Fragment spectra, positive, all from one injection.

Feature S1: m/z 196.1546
'75.0444','0.738'[C3H7O2+] '83.0494','0.196'[C5H7O+] '85.0286','0.393'[C4H5O2+] '87.0442','1.000'[C4H7O2+] '89.0599','0.179'[C4H9O2+] '90.0632','0.109' '97.0285','0.116' '99.0442','0.263'[C5H7O2+] '101.0598','0.483'[C5H9O2+] '111.0442','0.151' '115.0391','0.091' '129.0547','0.641' '136.0758','0.061' '143.0705','0.083' '147.0653','0.321' '150.0911','0.085' '152.0710','0.046' '154.0862','0.053' '161.0812','0.070' '164.0706','0.041' '178.0860','0.175' '178.1219','0.053'
Assignment: Ion C8H22NO4+, likely [M+NH4]+ of C8H18O4; structure open. Estimated probability 0.84. Eluted at 0.9 min.

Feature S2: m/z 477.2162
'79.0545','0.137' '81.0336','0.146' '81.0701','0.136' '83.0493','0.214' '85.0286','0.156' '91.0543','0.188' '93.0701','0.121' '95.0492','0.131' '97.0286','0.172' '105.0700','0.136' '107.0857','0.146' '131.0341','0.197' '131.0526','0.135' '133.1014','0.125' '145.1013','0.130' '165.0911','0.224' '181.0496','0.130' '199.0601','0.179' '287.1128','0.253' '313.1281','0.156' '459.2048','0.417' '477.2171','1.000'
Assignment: Mass differences fit H2O to 459.2048. Fragments with one fitting formula: 145.1013 C11H13+, 133.1014 C10H13+, 131.0341 C5H7O4+, 107.0857 C8H11+, 105.0700 C8H9+, 97.0286 C5H5O2+, 95.0492 C6H7O+, 93.0701 C7H9+, 91.0543 C7H7+, 85.0286 C4H5O2+, 83.0493 C5H7O+, 81.0701 C6H9+, 81.0336 C5H5O+, 79.0545 C6H7+. Formula candidates: C22H37O9S+, score 0.26. Eluted at 1.0 min.

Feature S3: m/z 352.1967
'83.0494','0.331'[C5H7O+] '85.0285','0.334'[C4H5O2+] '87.0443','0.234'[C4H7O2+] '88.0759','0.255'[C4H10NO+] '97.0285','0.232'[C5H5O2+] '98.0604','0.293'[C5H8NO+] '99.0441','0.321'[C5H7O2+] '101.0597','0.271'[C5H9O2+] '110.0602','0.283'[C6H8NO+] '111.0443','0.436'[C6H7O2+] '115.0392','0.228'[C5H7O3+] '126.0554','0.222'[C6H8NO2+] '128.0708','0.281'[C6H10NO2+] '170.0812','0.297'[C8H12NO3+] '174.1126','1.000'[C8H16NO3+] '179.0338','0.233'[C9H7O4+] '188.0919','0.356'[C8H14NO4+] '206.1022','0.325'[C8H16NO5+] '302.1230','0.265' '334.1318','0.252' '334.1737','0.242' '335.1236','0.298'
Assignment: Best ion formula, uncertain: C15H30NO8+. A better scan would help confirm this. Estimated probability 0.86. Eluted at 1.0 min.

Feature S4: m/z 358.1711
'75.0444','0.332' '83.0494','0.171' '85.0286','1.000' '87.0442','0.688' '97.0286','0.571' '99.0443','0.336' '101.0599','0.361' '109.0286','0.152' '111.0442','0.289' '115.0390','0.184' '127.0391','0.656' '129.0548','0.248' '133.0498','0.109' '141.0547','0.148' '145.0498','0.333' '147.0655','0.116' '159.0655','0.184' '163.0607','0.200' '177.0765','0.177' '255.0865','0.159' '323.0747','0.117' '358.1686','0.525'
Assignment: Fragments with one fitting formula: 163.0607 C6H11O5+, 147.0655 C6H11O4+, 145.0498 C6H9O4+, 141.0547 C7H9O3+, 133.0498 C5H9O4+, 129.0548 C6H9O3+, 127.0391 C6H7O3+, 115.0390 C5H7O3+, 111.0442 C6H7O2+, 109.0286 C6H5O2+, 101.0599 C5H9O2+, 99.0443 C5H7O2+, 97.0286 C5H5O2+, 87.0442 C4H7O2+, 85.0286 C4H5O2+, 83.0494 C5H7O+, 75.0444 C3H7O2+. Eluted at 1.0 min.

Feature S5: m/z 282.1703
'83.0858','0.013'[C6H11+] '86.0966','0.018'[C5H12N+] '97.0285','0.012'[C5H5O2+] '97.1013','0.014'[C7H13+] '99.0442','0.012'[C5H7O2+] '125.0234','0.024'[C6H5O3+] '127.0391','0.016'[C6H7O3+] '132.1021','0.040'[C6H14NO2+] '139.0392','0.042'[C7H7O3+] '169.0501','0.012'[C8H9O4+] '215.0551','0.013' '218.1187','0.012'[C13H16NO2+] '222.1132','0.012'[C12H16NO3+] '222.1483','0.015'[C13H20NO2+] '229.0700','0.016' '236.1263','0.017' '246.1108','0.014' '264.0877','0.033' '264.1240','0.042' '264.1648','0.016' '265.1171','0.020' '282.1707','1.000'[C15H24NO4+ precursor]
Assignment: Best ion formula, uncertain: C15H24NO4+. Estimated probability 0.64. Eluted at 1.0 min.

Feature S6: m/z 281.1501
'81.0703','0.013'[C6H9+] '87.0444','0.013'[C4H7O2+] '110.0601','0.013'[C6H8NO+] '111.0441','0.014'[C6H7O2+] '123.0796','0.025' '125.0596','0.011'[C7H9O2+] '127.0394','0.017'[C6H7O3+] '139.0389','0.014'[C7H7O3+] '147.0805','0.010'[C10H11O+] '147.0920','0.039'[C9H11N2+] '165.1027','0.013'[C9H13N2O+] '219.1138','0.015'[C12H15N2O2+] '235.1096','0.026' '236.0916','0.014'[C12H14NO4+] '237.1246','0.012'[C12H17N2O3+] '245.0917','0.015' '245.1291','0.128'[C14H17N2O2+] '263.1038','0.071' '263.1394','0.166'[C14H19N2O3+] '264.0845','0.019' '264.1223','0.022' '281.1511','1.000'[C14H21N2O4+ precursor]
Assignment: Best ion formula, uncertain: C14H21N2O4+. Estimated probability 0.54. Eluted at 1.0 min.

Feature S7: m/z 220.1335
'82.0654','0.016'[C5H8N+] '83.0494','0.050'[C5H7O+] '84.0446','0.080'[C4H6NO+] '85.0286','0.027'[C4H5O2+] '86.0602','0.031'[C4H8NO+] '98.0603','0.016'[C5H8NO+] '100.0757','0.015'[C5H10NO+] '110.0602','0.082'[C6H8NO+] '111.0443','0.103'[C6H7O2+] '114.0552','0.028'[C5H8NO2+] '125.0599','0.018'[C7H9O2+] '126.0552','0.109'[C6H8NO2+] '128.0708','0.189'[C6H10NO2+] '142.0865','0.034'[C7H12NO2+] '146.0813','0.022' '152.0708','0.042'[C8H10NO2+] '160.0971','0.021' '170.0814','0.146' '188.0920','0.071' '202.1070','0.055' '202.1234','0.038'[C13H16NO+] '220.1334','1.000'[C13H18NO2+ precursor]
Assignment: Ion C13H18NO2+, likely [M+H]+ of C13H17NO2; structure open. Estimated probability 0.80. Eluted at 1.0 min.

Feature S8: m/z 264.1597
'83.0493','0.012'[C5H7O+] '86.0602','0.011'[C4H8NO+] '99.0442','0.012'[C5H7O2+] '101.0599','0.021'[C5H9O2+] '104.0707','0.013'[C4H10NO2+] '110.0602','0.013'[C6H8NO+] '111.0441','0.018'[C6H7O2+] '126.0549','0.011'[C6H8NO2+] '128.0706','0.014'[C6H10NO2+] '129.0547','0.012'[C6H9O3+] '140.0708','0.010'[C7H10NO2+] '144.0657','0.059'[C6H10NO3+] '190.0717','0.013' '204.1025','0.018'[C12H14NO2+] '211.0962','0.013' '214.1063','0.016' '218.1179','0.032'[C13H16NO2+] '220.1318','0.018' '232.1167','0.017' '246.1126','0.088' '246.1524','0.024' '264.1599','1.000'[C15H22NO3+ precursor]
Assignment: Best ion formula, uncertain: C15H22NO3+. Estimated probability 0.65. Eluted at 1.1 min.

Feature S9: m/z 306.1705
'94.0653','0.016'[C6H8N+] '95.0494','0.018'[C6H7O+] '98.0602','0.011'[C5H8NO+] '99.0442','0.016'[C5H7O2+] '112.0758','0.082'[C6H10NO+] '125.0599','0.011'[C7H9O2+] '126.0918','0.016'[C7H12NO+] '129.0186','0.018'[C5H5O4+] '130.0865','0.028'[C6H12NO2+] '153.0549','0.012'[C8H9O3+] '163.0753','0.013'[C10H11O2+] '225.0752','0.013' '244.1339','0.012'[C15H18NO2+] '253.0714','0.016' '253.1072','0.012' '256.1168','0.021' '271.0811','0.013' '274.1284','0.015' '288.1310','0.026' '288.1633','0.023' '289.1193','0.016' '306.1710','1.000'[C17H24NO4+ precursor]
Assignment: Ion C17H24NO4+, likely [M+H]+ of C17H23NO4; structure open. A better scan would help confirm this. Estimated probability 0.82. Eluted at 1.1 min.

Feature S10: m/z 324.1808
'83.0494','0.016'[C5H7O+] '85.0285','0.020'[C4H5O2+] '87.0442','0.013'[C4H7O2+] '95.0494','0.014'[C6H7O+] '97.0285','0.015'[C5H5O2+] '101.0598','0.014'[C5H9O2+] '109.0650','0.013'[C7H9O+] '111.0443','0.021'[C6H7O2+] '127.0392','0.016'[C6H7O3+] '130.0863','0.017'[C6H12NO2+] '137.0599','0.015'[C8H9O2+] '138.1278','0.019'[C9H16N+] '146.0813','0.020'[C6H12NO3+] '218.0816','0.015' '261.1232','0.017' '279.1339','0.023' '306.1025','0.041' '306.1386','0.028' '306.1711','0.015'[C17H24NO4+] '307.0930','0.015' '307.1282','0.052' '324.1811','1.000'[C17H26NO5+ precursor]
Assignment: Best ion formula, uncertain: C17H26NO5+. Estimated probability 0.55. Eluted at 1.1 min.

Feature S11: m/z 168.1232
'89.0599','1.000'[C4H9O2+ (piece *CCOCCO)] '107.0704','0.053'[C4H11O3+ (piece *OCCOCCO)] '126.0551','0.086' '133.0860','0.120'[C6H13O3+] '150.0916','0.046' '151.0967','0.529'[C6H15O4+]
Assignment: Likely Triethylene glycol, OCCOCCOCCO (C6H14O4, [M+NH4]+). Class: Organooxygen compounds. Estimated probability 0.81. Eluted at 1.1 min.
Chance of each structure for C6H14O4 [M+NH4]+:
Triethylene glycol, OCCOCCOCCO 81%
other 19%

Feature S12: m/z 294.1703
'83.0495','0.018'[C5H7O+] '84.0447','0.011'[C4H6NO+] '85.0286','0.012'[C4H5O2+] '97.0285','0.013'[C5H5O2+] '98.0603','0.010'[C5H8NO+] '99.0442','0.013'[C5H7O2+] '110.0604','0.011'[C6H8NO+] '111.0440','0.017'[C6H7O2+] '113.0598','0.013'[C6H9O2+] '126.0553','0.011'[C6H8NO2+] '138.0552','0.015'[C7H8NO2+] '152.0709','0.011'[C8H10NO2+] '230.1196','0.011' '234.1136','0.012'[C13H16NO3+] '248.1288','0.013'[C14H18NO3+] '249.1245','0.012' '262.1303','0.023' '276.0888','0.018' '276.1256','0.042' '276.1645','0.030' '277.1191','0.030' '294.1710','1.000'[C16H24NO4+ precursor]
Assignment: Best ion formula, uncertain: C16H24NO4+. Estimated probability 0.77. Eluted at 1.1 min.

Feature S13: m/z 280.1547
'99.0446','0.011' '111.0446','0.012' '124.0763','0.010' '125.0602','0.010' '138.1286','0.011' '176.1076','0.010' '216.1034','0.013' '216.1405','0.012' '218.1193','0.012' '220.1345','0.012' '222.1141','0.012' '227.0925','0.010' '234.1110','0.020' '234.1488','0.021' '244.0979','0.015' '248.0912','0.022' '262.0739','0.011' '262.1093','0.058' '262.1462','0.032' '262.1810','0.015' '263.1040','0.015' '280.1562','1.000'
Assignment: Best ion formula, uncertain: C15H22NO4+. Eluted at 1.2 min.

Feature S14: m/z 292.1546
'83.0495','0.014'[C5H7O+] '95.0491','0.017'[C6H7O+] '111.0441','0.011'[C6H7O2+] '124.0760','0.012'[C7H10NO+] '137.0596','0.012'[C8H9O2+] '138.0552','0.016'[C7H8NO2+] '139.0759','0.011'[C8H11O2+] '182.0818','0.013'[C9H12NO3+] '194.1010','0.020' '232.1346','0.012' '239.0909','0.021' '246.1138','0.012' '246.1503','0.012' '247.1087','0.011' '257.0655','0.014' '257.1013','0.017' '264.1240','0.013'[C14H18NO4+] '274.1089','0.023' '274.1494','0.023' '275.1051','0.015' '275.1415','0.015' '292.1554','1.000'[C16H22NO4+ precursor]
Assignment: Ion C16H22NO4+, likely [M+H]+ of C16H21NO4; structure open. Estimated probability 0.77. Eluted at 1.2 min.

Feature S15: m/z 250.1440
'84.0447','0.018'[C4H6NO+] '98.0603','0.029'[C5H8NO+] '110.0601','0.015'[C6H8NO+] '111.0444','0.030'[C6H7O2+] '113.0599','0.021'[C6H9O2+] '126.0550','0.055'[C6H8NO2+] '138.0552','0.027'[C7H8NO2+] '140.0708','0.038'[C7H10NO2+] '141.0547','0.027'[C7H9O3+] '158.0819','0.020'[C7H12NO3+] '168.0662','0.020'[C8H10NO3+] '172.0970','0.015'[C8H14NO3+] '182.0815','0.024'[C9H12NO3+] '200.0916','0.025' '204.1019','0.032'[C12H14NO2+] '206.1179','0.016'[C12H16NO2+] '218.1017','0.036' '222.1121','0.023'[C12H16NO3+] '232.0976','0.068' '232.1167','0.026' '232.1358','0.049' '250.1444','1.000'[C14H20NO3+ precursor]
Assignment: Best ion formula, uncertain: C14H20NO3+. Estimated probability 0.89. Eluted at 1.2 min.

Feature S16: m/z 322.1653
'85.0287','0.017'[C4H5O2+] '95.0492','0.019'[C6H7O+] '97.0285','0.019'[C5H5O2+] '100.0758','0.017'[C5H10NO+] '111.0443','0.017'[C6H7O2+] '125.0596','0.018'[C7H9O2+] '129.0185','0.148'[C5H5O4+] '135.0441','0.045'[C8H7O2+] '149.0603','0.017'[C9H9O2+] '152.0708','0.017'[C8H10NO2+] '157.0136','0.017'[C6H5O5+] '166.1228','0.019'[C10H16NO+] '168.0654','0.017'[C8H10NO3+] '176.0920','0.028'[C7H14NO4+] '185.0811','0.086'[C9H13O4+] '195.0651','0.022'[C10H11O4+] '269.1014','0.017' '276.1308','0.022' '304.1225','0.049' '304.1585','0.026' '305.1115','0.047' '322.1660','1.000'[C17H24NO5+ precursor]
Assignment: Best ion formula, uncertain: C17H24NO5+. Estimated probability 0.75. Eluted at 1.2 min.

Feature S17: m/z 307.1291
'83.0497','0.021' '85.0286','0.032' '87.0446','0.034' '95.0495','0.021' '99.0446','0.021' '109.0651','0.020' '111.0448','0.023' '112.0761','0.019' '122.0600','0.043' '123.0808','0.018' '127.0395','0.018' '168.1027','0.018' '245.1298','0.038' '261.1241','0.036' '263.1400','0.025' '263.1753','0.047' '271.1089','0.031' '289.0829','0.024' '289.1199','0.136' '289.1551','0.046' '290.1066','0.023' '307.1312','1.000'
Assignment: Mass differences fit 2 H2O to 271.1089, CO2 to 263.1400, CH2O2 to 261.1241. Fragments with one fitting formula: 127.0395 C6H7O3+, 123.0808 C8H11O+, 122.0600 C7H8NO+, 112.0761 C6H10NO+, 109.0651 C7H9O+, 99.0446 C5H7O2+, 95.0495 C6H7O+, 87.0446 C4H7O2+, 85.0286 C4H5O2+, 83.0497 C5H7O+. Eluted at 1.2 min.

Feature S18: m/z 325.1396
'97.0649','0.031'[C6H9O+] '110.0604','0.035'[C6H8NO+] '124.0758','0.030'[C7H10NO+] '138.0550','0.033'[C7H8NO2+] '140.0706','0.047'[C7H10NO2+] '168.0660','0.037'[C8H10NO3+] '218.1180','0.033'[C13H16NO2+] '235.1088','0.029'[C12H15N2O3+] '261.1259','0.056' '262.1095','0.031' '263.1031','0.049'[C13H15N2O4+] '265.1189','0.033'[C13H17N2O4+] '279.0975','0.041'[C13H15N2O5+] '279.1336','0.081'[C14H19N2O4+] '289.0818','0.031' '289.1181','0.098'[C15H17N2O4+] '290.1053','0.032' '307.0930','0.151' '307.1292','0.287'[C15H19N2O5+] '307.1665','0.039' '308.1171','0.107' '325.1415','1.000'[C15H21N2O6+ precursor]
Assignment: Ion C15H21N2O6+, likely [M+H]+ of C15H20N2O6; structure open. Estimated probability 0.74. Eluted at 1.2 min.

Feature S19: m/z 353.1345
'83.0496','0.063'[C5H7O+] '99.0440','0.078'[C5H7O2+] '100.0758','0.097'[C5H10NO+] '109.0649','0.090'[C7H9O+] '110.0602','0.079'[C6H8NO+] '147.0805','0.064'[C10H11O+] '201.0918','0.079'[C13H13O2+] '202.0868','0.066'[C12H12NO2+] '219.1145','0.068' '246.1128','0.083'[C14H16NO3+] '275.1034','0.071'[C14H15N2O4+] '289.1175','0.118' '291.1352','0.114'[C15H19N2O4+] '293.1130','0.101'[C14H17N2O5+] '307.1270','0.131' '317.1125','0.158' '318.0999','0.108' '335.0867','0.168' '335.1248','0.570'[C16H19N2O6+] '335.1610','0.197' '336.1133','0.219' '353.1354','1.000'[C16H21N2O7+ precursor]
Assignment: Best ion formula, uncertain: C16H21N2O7+. Estimated probability 0.60. Eluted at 1.2 min.

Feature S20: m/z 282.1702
'83.0495','0.011'[C5H7O+] '83.0857','0.016'[C6H11+] '95.0856','0.012'[C7H11+] '97.1013','0.012'[C7H13+] '100.0758','0.028'[C5H10NO+] '121.1013','0.012'[C9H13+] '155.0705','0.013'[C8H11O3+] '180.1383','0.012'[C11H18NO+] '214.1081','0.013'[C10H16NO4+] '218.1178','0.011'[C13H16NO2+] '220.0975','0.012'[C12H14NO3+] '222.1497','0.015'[C13H20NO2+] '236.0923','0.013' '236.1648','0.011'[C14H22NO2+] '237.1234','0.021' '246.1115','0.010' '246.1312','0.016' '264.0876','0.019' '264.1213','0.055' '264.1605','0.021'[C15H22NO3+] '265.1186','0.030' '282.1707','1.000'[C15H24NO4+ precursor]
Assignment: Ion formula C15H24NO4+; adduct and structure open. Estimated probability 0.94. Eluted at 1.4 min.

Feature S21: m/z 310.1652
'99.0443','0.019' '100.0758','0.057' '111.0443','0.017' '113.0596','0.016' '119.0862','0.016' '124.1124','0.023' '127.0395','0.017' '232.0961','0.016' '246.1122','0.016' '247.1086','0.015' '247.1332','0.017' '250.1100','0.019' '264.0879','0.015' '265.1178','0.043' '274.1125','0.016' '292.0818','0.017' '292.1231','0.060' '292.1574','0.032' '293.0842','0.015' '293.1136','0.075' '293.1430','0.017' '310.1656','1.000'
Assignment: Ion formula C16H24NO5+; adduct and structure open. This ion alone may not settle the call. Eluted at 1.4 min.

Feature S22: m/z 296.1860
'83.0494','0.014'[C5H7O+] '97.0284','0.014'[C5H5O2+] '99.0443','0.016'[C5H7O2+] '100.0759','0.071'[C5H10NO+] '137.0599','0.011'[C8H9O2+] '141.0546','0.011'[C7H9O3+] '178.0874','0.012'[C10H12NO2+] '194.1042','0.016' '206.1181','0.011'[C12H16NO2+] '232.0977','0.017' '234.1134','0.017'[C13H16NO3+] '236.1654','0.012'[C14H22NO2+] '250.1088','0.017' '250.1451','0.014'[C14H20NO3+] '251.1037','0.013' '260.1289','0.014' '278.1012','0.050' '278.1413','0.031' '278.1765','0.026' '279.0972','0.021' '279.1321','0.025' '296.1864','1.000'[C16H26NO4+ precursor]
Assignment: Ion C16H26NO4+, likely [M+H]+ of C16H25NO4; structure open. Estimated probability 0.77. Eluted at 1.4 min.

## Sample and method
Source given for the study: environmental samples
Instrument: Q Exactive
Study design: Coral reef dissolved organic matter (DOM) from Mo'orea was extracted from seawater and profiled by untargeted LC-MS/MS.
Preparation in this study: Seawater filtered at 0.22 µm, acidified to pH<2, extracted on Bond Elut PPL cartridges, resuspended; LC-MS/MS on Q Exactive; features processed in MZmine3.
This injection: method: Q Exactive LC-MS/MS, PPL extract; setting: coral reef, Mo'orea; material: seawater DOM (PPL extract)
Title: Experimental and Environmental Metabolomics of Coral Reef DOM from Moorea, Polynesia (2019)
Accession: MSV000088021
